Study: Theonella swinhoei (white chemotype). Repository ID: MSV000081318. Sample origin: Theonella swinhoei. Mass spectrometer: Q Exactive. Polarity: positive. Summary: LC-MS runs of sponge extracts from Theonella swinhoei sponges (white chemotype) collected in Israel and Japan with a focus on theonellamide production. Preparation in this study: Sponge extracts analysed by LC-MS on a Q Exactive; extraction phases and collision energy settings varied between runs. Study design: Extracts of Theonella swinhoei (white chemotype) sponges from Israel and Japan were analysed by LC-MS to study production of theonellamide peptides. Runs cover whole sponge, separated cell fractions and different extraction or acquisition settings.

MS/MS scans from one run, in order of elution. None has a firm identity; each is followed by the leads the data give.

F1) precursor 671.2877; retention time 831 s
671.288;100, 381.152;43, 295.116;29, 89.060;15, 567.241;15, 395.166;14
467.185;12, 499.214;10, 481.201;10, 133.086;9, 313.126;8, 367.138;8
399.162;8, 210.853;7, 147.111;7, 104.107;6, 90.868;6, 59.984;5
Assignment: Small ions: 104.107 C5H14NO+, 89.060 C4H9O2+. Commonly read as 104.107 (choline), 89.060 (polyethylene glycol unit), though other structures fit.

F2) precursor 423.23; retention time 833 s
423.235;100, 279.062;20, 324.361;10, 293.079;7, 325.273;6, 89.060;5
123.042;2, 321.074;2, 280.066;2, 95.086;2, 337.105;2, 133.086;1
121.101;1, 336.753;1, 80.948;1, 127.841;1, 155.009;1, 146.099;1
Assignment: Small ions: 121.101 C9H13+, 95.086 C7H11+, 89.060 C4H9O2+. Commonly read as 89.060 (polyethylene glycol unit), though other structures fit.

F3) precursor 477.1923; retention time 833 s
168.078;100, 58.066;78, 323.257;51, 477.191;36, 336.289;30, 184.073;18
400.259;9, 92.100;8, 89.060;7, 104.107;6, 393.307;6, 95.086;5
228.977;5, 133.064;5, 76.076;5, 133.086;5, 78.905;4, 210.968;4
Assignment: Small ions: 104.107 C5H14NO+, 95.086 C7H11+, 89.060 C4H9O2+, 58.066 C3H8N+.

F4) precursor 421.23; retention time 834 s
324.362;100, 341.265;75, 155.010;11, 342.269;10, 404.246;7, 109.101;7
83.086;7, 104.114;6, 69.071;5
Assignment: Small ions: 109.101 C8H13+, 83.086 C6H11+, 69.071 C5H9+.

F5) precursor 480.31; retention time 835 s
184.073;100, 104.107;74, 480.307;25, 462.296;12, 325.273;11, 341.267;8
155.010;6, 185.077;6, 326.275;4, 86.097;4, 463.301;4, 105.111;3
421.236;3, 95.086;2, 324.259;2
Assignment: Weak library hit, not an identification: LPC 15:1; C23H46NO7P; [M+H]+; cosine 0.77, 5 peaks. Small ions: 104.107 C5H14NO+. Commonly read as 104.107 (choline), though other structures fit.

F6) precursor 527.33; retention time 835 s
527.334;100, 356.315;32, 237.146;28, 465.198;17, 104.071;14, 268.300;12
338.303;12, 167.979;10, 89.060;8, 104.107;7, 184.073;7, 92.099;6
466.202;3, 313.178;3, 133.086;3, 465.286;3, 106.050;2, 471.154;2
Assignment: Small ions: 133.086 C6H13O3+, 106.050 C3H8NO3+, 104.107 C5H14NO+, 104.071 C4H10NO2+, 89.060 C4H9O2+. Commonly read as 104.107 (choline), 89.060 (polyethylene glycol unit), though other structures fit.

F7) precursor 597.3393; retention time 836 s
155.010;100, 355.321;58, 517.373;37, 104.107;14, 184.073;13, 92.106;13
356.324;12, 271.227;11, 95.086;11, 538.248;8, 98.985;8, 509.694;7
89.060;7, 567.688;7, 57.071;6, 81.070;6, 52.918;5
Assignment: Small ions: 104.107 C5H14NO+, 95.086 C7H11+, 89.060 C4H9O2+, 81.070 C6H9+, 57.071 C4H9+.

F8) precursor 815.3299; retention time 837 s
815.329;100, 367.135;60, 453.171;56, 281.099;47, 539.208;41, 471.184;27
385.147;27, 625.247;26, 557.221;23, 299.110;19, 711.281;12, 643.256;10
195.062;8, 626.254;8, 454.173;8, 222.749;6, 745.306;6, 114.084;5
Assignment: No confident match or formula.
